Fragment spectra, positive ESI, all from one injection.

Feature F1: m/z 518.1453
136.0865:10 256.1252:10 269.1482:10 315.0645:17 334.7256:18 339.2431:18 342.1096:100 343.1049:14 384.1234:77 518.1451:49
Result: Mass differences fit C8H13NO5 to 315.0645. No confident formula. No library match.

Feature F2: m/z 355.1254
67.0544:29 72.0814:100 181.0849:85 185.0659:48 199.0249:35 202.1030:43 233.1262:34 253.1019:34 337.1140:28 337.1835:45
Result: Mass differences fit H2O to 337.1140. Fragments with one fitting formula: 72.0814 C4H10N+, 67.0544 C5H7+. No confident formula. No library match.

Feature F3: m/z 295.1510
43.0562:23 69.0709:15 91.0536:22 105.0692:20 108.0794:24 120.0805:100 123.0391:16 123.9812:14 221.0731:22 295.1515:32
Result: Fragments with one fitting formula: 120.0805 C8H10N+, 69.0709 C5H9+. No confident formula. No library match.

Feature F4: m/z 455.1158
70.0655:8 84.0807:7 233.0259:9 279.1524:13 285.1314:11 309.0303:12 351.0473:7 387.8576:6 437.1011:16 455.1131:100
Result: Fragments with one fitting formula: 84.0807 C5H10N+, 70.0655 C4H8N+. No confident formula. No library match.

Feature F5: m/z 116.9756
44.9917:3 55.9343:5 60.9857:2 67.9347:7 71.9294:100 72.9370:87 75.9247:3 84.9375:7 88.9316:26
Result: Likely inorganic or metal-containing ion. (p = 0.80).

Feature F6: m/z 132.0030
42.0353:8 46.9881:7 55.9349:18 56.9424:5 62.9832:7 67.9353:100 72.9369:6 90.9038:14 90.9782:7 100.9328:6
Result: Likely inorganic or metal-containing ion. (p = 0.80).

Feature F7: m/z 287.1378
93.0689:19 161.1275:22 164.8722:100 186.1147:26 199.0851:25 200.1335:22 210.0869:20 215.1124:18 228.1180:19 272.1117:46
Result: Best ion formula, uncertain: C16H19N2O3+. Much of the strong signal is not assigned to this ion.

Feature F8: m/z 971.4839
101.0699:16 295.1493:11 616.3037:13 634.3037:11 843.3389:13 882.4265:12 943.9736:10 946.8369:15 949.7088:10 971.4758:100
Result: Fragments with one fitting formula: 101.0699 C4H9N2O+. No confident formula. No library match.

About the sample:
Sample origin: Homo sapiens
Acquired on: 6545 Q-TOF LC/MS
Title: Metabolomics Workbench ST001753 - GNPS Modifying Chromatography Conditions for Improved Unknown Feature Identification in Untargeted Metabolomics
Keywords: GNPS
Accession: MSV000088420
